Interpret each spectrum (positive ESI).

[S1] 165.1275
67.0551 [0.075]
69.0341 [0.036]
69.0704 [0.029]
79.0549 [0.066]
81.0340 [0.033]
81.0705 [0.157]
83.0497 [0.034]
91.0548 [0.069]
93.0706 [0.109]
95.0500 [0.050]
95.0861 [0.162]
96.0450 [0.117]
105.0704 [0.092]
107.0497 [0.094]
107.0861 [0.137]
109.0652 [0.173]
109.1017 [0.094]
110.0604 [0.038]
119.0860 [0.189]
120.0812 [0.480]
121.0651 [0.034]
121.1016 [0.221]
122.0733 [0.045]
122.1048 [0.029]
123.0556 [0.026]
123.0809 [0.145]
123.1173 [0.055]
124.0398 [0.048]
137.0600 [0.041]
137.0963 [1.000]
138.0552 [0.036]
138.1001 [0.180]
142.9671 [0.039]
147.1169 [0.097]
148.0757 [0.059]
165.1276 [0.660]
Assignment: Neutral losses: C2H4 to 137.0963, C3H6 to 123.0809, C2H6O to 119.0860, C4H8 to 109.0652. Small ions: 137.0963 C9H13O+, 123.1173 C9H15+, 123.0809 C8H11O+, 121.1016 C9H13+, 120.0812 C8H10N+, 119.0860 C9H11+, 109.1017 C8H13+, 109.0652 C7H9O+, 107.0861 C8H11+, 107.0497 C7H7O+, 105.0704 C8H9+, 95.0861 C7H11+, 93.0706 C7H9+, 91.0548 C7H7+, 81.0705 C6H9+, 79.0549 C6H7+. Commonly read as 120.0812 (phenylalanine immonium), though other structures fit. RT = 748 s

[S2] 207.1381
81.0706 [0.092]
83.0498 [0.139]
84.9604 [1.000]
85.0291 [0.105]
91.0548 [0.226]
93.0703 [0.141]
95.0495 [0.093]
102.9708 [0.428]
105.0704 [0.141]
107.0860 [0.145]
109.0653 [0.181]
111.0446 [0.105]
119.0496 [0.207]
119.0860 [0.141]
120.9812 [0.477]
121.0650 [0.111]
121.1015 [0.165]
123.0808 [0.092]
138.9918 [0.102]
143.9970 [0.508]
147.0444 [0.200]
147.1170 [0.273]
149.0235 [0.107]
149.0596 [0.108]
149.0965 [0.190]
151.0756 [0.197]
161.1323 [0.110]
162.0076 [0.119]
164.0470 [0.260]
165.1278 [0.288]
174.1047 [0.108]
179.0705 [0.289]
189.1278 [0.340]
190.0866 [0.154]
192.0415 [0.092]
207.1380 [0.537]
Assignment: Ion formula C13H19O2+; adduct and structure open. RT = 748 s

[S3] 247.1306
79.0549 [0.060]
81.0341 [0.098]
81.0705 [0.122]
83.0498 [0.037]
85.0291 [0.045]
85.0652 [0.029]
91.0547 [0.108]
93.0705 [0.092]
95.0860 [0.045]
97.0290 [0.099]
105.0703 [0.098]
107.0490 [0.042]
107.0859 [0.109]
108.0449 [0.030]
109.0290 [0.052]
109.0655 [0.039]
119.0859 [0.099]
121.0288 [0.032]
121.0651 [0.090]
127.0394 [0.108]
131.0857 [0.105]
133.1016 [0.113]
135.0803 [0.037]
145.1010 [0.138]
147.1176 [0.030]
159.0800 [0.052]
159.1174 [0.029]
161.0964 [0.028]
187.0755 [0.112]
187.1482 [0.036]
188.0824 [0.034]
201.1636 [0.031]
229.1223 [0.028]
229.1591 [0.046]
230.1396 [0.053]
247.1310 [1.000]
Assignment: Small ions: 147.1176 C11H15+, 133.1016 C10H13+, 127.0394 C6H7O3+, 121.0651 C8H9O+, 119.0859 C9H11+, 109.0655 C7H9O+, 109.0290 C6H5O2+, 107.0859 C8H11+, 105.0703 C8H9+, 97.0290 C5H5O2+, 95.0860 C7H11+, 93.0705 C7H9+, 91.0547 C7H7+, 85.0652 C5H9O+, 85.0291 C4H5O2+, 83.0498 C5H7O+, 81.0705 C6H9+, 81.0341 C5H5O+, 79.0549 C6H7+. Commonly read as 91.0547 (benzyl or tropylium), though other structures fit. RT = 749 s

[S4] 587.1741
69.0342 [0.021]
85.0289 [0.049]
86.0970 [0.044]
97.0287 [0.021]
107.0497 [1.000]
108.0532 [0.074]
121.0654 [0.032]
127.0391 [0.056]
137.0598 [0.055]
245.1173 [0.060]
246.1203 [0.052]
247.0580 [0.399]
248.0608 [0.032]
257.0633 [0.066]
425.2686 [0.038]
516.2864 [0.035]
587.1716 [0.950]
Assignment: Small ions: 127.0391 C6H7O3+, 107.0497 C7H7O+. RT = 749 s

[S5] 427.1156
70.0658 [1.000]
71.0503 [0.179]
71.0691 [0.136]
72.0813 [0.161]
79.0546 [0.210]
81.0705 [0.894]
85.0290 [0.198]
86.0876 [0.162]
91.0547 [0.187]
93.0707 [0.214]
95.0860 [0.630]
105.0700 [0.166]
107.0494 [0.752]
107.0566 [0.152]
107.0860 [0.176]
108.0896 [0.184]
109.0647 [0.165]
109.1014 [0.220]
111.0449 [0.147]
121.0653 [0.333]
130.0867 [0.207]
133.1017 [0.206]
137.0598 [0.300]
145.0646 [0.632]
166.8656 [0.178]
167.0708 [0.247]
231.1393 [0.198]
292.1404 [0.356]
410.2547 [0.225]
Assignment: Small ions: 133.1017 C10H13+, 130.0867 C6H12NO2+, 121.0653 C8H9O+, 111.0449 C6H7O2+, 109.1014 C8H13+, 107.0860 C8H11+, 107.0494 C7H7O+, 105.0700 C8H9+, 95.0860 C7H11+, 93.0707 C7H9+, 91.0547 C7H7+, 85.0290 C4H5O2+, 81.0705 C6H9+, 79.0546 C6H7+, 72.0813 C4H10N+, 70.0658 C4H8N+. Commonly read as 91.0547 (benzyl or tropylium), 70.0658 (proline immonium), though other structures fit. RT = 749 s

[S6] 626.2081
107.0497 [0.392] [C7H7O+]
137.0600 [1.000] [C8H9O2+]
138.0630 [0.075]
205.0477 [0.182]
Assignment: Tentative composition C28H36NO15+. (p = 0.86). RT = 749 s

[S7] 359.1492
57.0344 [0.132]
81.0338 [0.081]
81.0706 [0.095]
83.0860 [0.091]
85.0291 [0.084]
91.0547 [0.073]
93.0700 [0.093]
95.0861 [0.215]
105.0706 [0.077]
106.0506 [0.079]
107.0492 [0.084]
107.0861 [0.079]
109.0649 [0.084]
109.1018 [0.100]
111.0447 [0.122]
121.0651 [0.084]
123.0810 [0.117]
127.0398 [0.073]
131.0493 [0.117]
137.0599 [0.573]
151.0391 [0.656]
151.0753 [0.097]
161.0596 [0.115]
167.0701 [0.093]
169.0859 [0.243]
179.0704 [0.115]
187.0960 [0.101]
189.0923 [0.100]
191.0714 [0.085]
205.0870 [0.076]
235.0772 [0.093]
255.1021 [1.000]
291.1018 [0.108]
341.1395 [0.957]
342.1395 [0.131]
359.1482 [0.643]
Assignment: Neutral losses: H2O to 341.1395. Small ions: 131.0493 C9H7O+, 127.0398 C6H7O3+, 123.0810 C8H11O+, 121.0651 C8H9O+, 111.0447 C6H7O2+, 109.1018 C8H13+, 109.0649 C7H9O+, 107.0861 C8H11+, 107.0492 C7H7O+, 106.0506 C3H8NO3+, 105.0706 C8H9+, 95.0861 C7H11+, 93.0700 C7H9+, 91.0547 C7H7+, 85.0291 C4H5O2+, 83.0860 C6H11+, 81.0706 C6H9+, 81.0338 C5H5O+. RT = 750 s

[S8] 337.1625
60.9486 [0.022]
67.0550 [0.060] [C5H7+]
79.0549 [0.034] [C6H7+]
81.0705 [0.048] [C6H9+]
85.0177 [0.025]
85.0656 [0.032] [C5H9O+]
91.0544 [0.032] [C7H7+]
93.0704 [0.170] [C7H9+]
95.0860 [0.048] [C7H11+]
97.0653 [0.049] [C6H9O+]
105.0702 [0.045] [C8H9+]
107.0494 [0.043] [C7H7O+]
107.0859 [0.065] [C8H11+]
109.0653 [0.034] [C7H9O+]
109.1019 [0.045] [C8H13+]
119.0857 [0.058] [C9H11+]
120.0660 [0.042]
121.0651 [0.039] [C8H9O+]
123.0808 [0.029] [C8H11O+]
135.0802 [0.033] [C9H11O+]
135.1173 [0.039] [C10H15+]
203.0529 [0.160] [C6H12NaO6+]
272.2106 [0.030]
296.1564 [0.055]
297.1677 [0.108]
319.1547 [0.038]
322.0822 [0.042]
337.1619 [1.000] [C16H26NaO6+ (precursor)]
Assignment: C16H26NaO6+; most likely C16H26O6 as [M+Na]+. No structure assigned. (p = 0.79). RT = 750 s.
Structure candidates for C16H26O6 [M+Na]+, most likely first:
- Perilloside A, C=C(C)C1CC=C(COC2OC(CO)C(O)C(O)C2O)CC1: 7%
- Carveol glucoside, C=C(C)C1CC=C(C)C(OC2OC(CO)C(O)C(O)C2O)C1: 4%
- none of these: 89%

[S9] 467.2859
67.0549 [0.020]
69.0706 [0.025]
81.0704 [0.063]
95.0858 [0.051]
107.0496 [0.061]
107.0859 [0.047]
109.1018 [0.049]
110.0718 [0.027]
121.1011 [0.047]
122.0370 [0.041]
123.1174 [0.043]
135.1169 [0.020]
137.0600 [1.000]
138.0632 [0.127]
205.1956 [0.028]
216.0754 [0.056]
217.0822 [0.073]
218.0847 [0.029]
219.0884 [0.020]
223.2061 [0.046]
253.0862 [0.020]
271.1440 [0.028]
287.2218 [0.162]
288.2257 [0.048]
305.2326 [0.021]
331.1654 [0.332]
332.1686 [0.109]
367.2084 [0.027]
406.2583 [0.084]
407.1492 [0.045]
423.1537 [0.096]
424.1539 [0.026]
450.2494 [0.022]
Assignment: Small ions: 107.0496 C7H7O+, 95.0858 C7H11+, 81.0704 C6H9+. RT = 750 s

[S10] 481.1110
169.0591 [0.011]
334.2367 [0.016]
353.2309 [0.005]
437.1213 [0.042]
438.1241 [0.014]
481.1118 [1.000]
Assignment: Ion formula C20H26KO11+; adduct and structure open. Another ion of the same compound would help confirm this. RT = 751 s

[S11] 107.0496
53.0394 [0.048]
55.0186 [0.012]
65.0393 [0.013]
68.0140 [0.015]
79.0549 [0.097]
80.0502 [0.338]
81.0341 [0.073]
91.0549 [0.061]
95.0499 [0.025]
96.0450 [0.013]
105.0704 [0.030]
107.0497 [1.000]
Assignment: Ion formula C7H7O+; adduct and structure open. Possibly formed in the source. RT = 752 s

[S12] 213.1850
55.0551 [0.108] [C4H7+]
57.0343 [0.089] [C3H5O+]
57.0708 [0.117] [C4H9+]
67.0551 [0.113] [C5H7+]
69.0342 [0.076] [C4H5O+]
69.0706 [0.293] [C5H9+]
70.0657 [0.086]
71.0499 [0.108] [C4H7O+]
79.0548 [0.086] [C6H7+]
81.0705 [0.279] [C6H9+]
83.0497 [0.072] [C5H7O+]
83.0863 [0.183] [C6H11+]
85.0655 [0.156] [C5H9O+]
88.0763 [1.000]
91.0547 [0.067] [C7H7+]
93.0704 [0.199] [C7H9+]
95.0862 [0.395] [C7H11+]
97.0651 [0.070] [C6H9O+]
97.1017 [0.082] [C7H13+]
99.0810 [0.189] [C6H11O+]
107.0861 [0.290] [C8H11+]
109.1018 [0.152] [C8H13+]
111.0810 [0.080] [C7H11O+]
114.0552 [0.084]
121.1016 [0.331]
123.1173 [0.070] [C9H15+ loss of C4H10O2]
125.0969 [0.090] [C8H13O+ loss of C5H12O]
135.1171 [0.173] [C10H15+ loss of C3H10O2]
137.1327 [0.129] [C10H17+ loss of C3H8O2]
139.0753 [0.074]
139.1117 [0.089] [C9H15O+ loss of C4H10O]
149.1329 [0.090] [C11H17+ loss of C2H8O2]
177.1641 [0.379] [C13H21+ loss of 2 H2O]
178.1670 [0.107]
196.0977 [0.109]
213.1850 [0.080] [C13H25O2+ (precursor)]
Assignment: C13H25O2+; most likely C13H24O2 as [M+H]+. No structure assigned. (p = 0.89). RT = 752 s

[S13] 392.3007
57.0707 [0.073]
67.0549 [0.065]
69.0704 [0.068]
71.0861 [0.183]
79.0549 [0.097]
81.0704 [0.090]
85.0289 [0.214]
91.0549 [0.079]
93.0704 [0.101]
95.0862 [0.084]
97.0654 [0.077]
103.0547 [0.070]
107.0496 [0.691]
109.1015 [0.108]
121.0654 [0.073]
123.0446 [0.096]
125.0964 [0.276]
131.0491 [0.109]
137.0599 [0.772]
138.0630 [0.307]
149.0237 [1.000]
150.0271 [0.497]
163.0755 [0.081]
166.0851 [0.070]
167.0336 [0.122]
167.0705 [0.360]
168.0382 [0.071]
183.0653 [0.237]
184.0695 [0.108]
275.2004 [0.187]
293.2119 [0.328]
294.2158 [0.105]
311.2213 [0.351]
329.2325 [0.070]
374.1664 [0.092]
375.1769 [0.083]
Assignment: Small ions: 125.0964 C8H13O+, 123.0446 C7H7O2+, 121.0654 C8H9O+, 109.1015 C8H13+, 107.0496 C7H7O+, 103.0547 C8H7+, 97.0654 C6H9O+, 95.0862 C7H11+, 93.0704 C7H9+, 91.0549 C7H7+, 85.0289 C4H5O2+, 81.0704 C6H9+, 79.0549 C6H7+, 71.0861 C5H11+, 69.0704 C5H9+, 67.0549 C5H7+. RT = 753 s

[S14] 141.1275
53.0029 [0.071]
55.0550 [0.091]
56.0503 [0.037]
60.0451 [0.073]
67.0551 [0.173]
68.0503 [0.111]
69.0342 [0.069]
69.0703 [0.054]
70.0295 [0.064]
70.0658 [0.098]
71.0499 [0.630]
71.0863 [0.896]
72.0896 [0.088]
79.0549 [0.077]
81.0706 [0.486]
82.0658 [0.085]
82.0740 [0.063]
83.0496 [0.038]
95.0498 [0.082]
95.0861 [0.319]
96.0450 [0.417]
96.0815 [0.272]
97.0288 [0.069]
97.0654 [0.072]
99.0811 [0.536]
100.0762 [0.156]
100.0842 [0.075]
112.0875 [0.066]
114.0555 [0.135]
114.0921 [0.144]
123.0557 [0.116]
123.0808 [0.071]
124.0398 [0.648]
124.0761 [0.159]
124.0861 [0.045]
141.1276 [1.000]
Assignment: Neutral losses: C3H6 to 99.0811, C2H6O to 95.0861. Small ions: 112.0875 C5H10N3+, 99.0811 C6H11O+, 97.0654 C6H9O+, 96.0815 C6H10N+, 95.0861 C7H11+, 82.0658 C5H8N+, 81.0706 C6H9+, 71.0863 C5H11+, 71.0499 C4H7O+, 70.0658 C4H8N+, 69.0703 C5H9+, 69.0342 C4H5O+. RT = 753 s

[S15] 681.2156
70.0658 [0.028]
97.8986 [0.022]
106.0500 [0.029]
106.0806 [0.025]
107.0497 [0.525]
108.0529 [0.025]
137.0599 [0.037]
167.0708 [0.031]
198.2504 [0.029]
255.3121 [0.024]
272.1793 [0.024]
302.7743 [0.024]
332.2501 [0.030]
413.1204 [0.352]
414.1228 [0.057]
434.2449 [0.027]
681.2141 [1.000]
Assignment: Small ions: 107.0497 C7H7O+, 106.0500 C3H8NO3+, 70.0658 C4H8N+. RT = 753 s

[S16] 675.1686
54.9247 [0.034]
57.9209 [0.030]
70.0657 [0.049]
107.0497 [1.000] [C7H7O+]
137.0596 [0.215] [C8H9O2+]
167.0701 [0.059] [C9H11O3+]
177.0542 [0.057]
226.2443 [0.038]
392.8201 [0.041]
406.1265 [0.041]
Assignment: C30H36KO15+; most likely C30H36O15 as [M+K]+. No structure assigned. Another ion of the same compound would help confirm this. (p = 0.89). RT = 753 s

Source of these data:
Source: Cyrtopodium glutiniferum
Acquired on: Q Exactive Plus
Preparation in this study: Orchid extracts analysed on a Q Exactive Plus mass spectrometer.
Study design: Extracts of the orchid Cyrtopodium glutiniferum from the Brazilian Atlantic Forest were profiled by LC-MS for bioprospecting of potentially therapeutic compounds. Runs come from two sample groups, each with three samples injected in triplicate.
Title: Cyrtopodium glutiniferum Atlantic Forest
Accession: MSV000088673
